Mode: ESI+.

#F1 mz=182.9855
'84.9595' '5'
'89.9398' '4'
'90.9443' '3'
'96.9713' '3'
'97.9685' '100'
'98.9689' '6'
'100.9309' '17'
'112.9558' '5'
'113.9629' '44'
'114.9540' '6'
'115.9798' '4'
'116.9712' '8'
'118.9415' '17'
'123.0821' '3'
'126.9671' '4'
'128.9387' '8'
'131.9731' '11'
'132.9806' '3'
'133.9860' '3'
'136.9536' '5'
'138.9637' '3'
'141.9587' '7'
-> Likely inorganic or metal-containing ion. Retention 1.3 min.

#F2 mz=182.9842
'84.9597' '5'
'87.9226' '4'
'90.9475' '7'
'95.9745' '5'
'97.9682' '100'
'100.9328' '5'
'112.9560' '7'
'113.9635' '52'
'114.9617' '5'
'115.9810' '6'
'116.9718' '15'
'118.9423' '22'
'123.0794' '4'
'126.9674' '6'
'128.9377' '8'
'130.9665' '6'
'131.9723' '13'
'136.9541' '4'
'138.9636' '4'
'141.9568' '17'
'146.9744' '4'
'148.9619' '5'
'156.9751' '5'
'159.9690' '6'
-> Likely inorganic or metal-containing ion. Retention 1.8 min.

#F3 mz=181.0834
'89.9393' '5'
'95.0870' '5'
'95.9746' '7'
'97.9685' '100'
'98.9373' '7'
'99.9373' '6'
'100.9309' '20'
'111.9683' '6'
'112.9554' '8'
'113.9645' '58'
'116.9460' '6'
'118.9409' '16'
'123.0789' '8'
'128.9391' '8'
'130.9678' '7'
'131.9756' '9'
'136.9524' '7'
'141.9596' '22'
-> Likely inorganic or metal-containing ion. Retention 1.9 min.

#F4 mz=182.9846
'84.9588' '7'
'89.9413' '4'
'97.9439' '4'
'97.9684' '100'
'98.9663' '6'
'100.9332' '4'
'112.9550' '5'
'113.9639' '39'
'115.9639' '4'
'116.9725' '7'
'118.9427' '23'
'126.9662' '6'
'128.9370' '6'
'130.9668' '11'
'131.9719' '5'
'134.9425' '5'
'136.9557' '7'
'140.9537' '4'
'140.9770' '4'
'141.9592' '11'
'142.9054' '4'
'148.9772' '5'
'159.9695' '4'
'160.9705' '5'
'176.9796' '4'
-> Likely inorganic or metal-containing ion. Retention 2.3 min.

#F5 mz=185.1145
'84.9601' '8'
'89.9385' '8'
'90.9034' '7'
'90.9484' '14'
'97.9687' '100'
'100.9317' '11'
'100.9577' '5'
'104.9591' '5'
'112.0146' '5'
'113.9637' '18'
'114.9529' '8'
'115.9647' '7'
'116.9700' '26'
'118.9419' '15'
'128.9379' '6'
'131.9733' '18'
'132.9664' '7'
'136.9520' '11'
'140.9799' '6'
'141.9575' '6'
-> Likely inorganic or metal-containing ion. Retention 3.1 min.

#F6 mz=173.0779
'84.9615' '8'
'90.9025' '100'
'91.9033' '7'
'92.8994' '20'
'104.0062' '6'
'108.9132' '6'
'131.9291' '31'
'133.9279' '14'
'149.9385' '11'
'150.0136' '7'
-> Likely inorganic or metal-containing ion. Retention 3.9 min.

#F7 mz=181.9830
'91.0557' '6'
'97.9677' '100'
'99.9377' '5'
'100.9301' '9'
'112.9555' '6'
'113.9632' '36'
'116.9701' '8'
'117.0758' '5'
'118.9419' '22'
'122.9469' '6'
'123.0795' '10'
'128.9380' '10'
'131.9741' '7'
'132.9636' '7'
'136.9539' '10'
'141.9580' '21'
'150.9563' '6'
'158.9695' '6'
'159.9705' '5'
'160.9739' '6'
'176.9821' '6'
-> Likely inorganic or metal-containing ion. Retention 4.0 min.

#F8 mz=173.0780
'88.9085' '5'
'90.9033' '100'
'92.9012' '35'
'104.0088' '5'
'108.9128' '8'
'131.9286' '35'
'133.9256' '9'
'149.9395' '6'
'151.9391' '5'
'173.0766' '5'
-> Likely inorganic or metal-containing ion. Retention 4.9 min.

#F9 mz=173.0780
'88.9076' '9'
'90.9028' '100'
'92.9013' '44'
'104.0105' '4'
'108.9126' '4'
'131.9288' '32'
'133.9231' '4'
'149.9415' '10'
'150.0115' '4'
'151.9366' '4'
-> Likely inorganic or metal-containing ion. Retention 5.5 min.

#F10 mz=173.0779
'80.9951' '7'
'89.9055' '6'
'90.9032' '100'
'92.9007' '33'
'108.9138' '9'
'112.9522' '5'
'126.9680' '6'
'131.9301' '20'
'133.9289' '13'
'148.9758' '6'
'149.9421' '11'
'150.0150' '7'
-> Likely inorganic or metal-containing ion. Retention 6.5 min.

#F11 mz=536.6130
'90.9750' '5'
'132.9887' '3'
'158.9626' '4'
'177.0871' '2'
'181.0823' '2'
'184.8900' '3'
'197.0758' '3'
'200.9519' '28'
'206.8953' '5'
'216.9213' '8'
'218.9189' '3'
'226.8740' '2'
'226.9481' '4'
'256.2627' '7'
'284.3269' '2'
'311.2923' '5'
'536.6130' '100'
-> Likely inorganic or metal-containing ion. Retention 9.6 min.

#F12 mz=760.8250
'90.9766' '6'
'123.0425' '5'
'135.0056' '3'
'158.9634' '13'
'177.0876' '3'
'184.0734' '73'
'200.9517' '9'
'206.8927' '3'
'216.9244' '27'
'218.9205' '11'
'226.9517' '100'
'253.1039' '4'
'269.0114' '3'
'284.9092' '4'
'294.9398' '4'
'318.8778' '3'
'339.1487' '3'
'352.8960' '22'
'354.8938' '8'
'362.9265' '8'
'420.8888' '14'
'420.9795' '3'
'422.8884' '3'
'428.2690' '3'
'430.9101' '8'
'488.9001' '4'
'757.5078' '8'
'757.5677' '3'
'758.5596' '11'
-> Reads as salt cluster ion (C10H10O20ClNa12+). Retention 9.7 min.

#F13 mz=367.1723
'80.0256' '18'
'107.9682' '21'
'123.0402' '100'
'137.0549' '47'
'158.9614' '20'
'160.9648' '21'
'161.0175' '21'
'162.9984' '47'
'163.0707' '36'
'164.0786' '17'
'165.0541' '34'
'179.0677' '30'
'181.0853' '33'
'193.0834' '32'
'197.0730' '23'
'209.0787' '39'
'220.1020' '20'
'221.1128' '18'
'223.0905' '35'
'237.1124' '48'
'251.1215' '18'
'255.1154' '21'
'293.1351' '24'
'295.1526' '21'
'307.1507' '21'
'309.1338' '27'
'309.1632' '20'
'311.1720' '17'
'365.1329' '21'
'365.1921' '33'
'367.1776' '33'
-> Best ion formula, uncertain: C17H28NaO7+. This spectrum alone may not be enough to confirm it. Retention 10.6 min.

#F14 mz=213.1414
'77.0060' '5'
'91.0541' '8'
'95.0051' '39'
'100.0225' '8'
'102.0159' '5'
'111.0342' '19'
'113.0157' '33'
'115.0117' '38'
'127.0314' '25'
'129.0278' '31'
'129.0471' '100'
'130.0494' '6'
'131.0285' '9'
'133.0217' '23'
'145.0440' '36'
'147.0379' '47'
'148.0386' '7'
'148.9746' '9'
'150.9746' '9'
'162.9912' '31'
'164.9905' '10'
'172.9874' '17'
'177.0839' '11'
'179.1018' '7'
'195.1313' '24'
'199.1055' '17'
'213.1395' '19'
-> Precursor loses H2O to 195.1313. Retention 10.6 min.

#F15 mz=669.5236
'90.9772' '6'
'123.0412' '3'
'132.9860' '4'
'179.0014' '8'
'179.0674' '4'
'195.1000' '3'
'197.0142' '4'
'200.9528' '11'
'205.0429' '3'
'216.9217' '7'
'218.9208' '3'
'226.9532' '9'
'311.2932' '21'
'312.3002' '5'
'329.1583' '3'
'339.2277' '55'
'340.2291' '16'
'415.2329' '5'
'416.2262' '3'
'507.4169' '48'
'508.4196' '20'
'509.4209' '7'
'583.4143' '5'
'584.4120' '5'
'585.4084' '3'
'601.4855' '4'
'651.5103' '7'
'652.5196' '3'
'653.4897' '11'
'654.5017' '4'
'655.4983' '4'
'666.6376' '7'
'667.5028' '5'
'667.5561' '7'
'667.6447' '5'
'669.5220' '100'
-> Precursor loses H2O to 651.5103. Candidate ion formulas, none certain: C38H73N2O5S+ 0.08. Retention 11.6 min.

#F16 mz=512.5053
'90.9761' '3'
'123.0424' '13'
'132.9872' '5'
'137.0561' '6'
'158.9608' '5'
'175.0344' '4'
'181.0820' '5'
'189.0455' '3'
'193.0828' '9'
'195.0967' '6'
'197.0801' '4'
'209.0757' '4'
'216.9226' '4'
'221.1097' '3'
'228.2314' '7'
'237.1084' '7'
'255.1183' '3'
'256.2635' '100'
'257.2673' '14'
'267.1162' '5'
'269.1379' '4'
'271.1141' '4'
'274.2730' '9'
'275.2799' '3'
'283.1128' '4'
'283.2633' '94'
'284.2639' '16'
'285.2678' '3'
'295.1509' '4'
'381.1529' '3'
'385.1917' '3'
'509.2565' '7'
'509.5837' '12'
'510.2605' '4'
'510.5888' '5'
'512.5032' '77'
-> Candidate ion formulas, none certain: C32H66NO3+ 0.59. If C32H66NO3+: main product ions: 283.2633 C18H35O2+, 274.2730 C16H36NO2+, 256.2635 C16H34NO+, 228.2314 C14H30NO+. Retention 11.9 min.

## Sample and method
Mass spectrometer: maXis
Run type: blank
Method: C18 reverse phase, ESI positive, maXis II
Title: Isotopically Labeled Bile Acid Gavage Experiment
Tags: bile acids, stable isotope labeling
Accession: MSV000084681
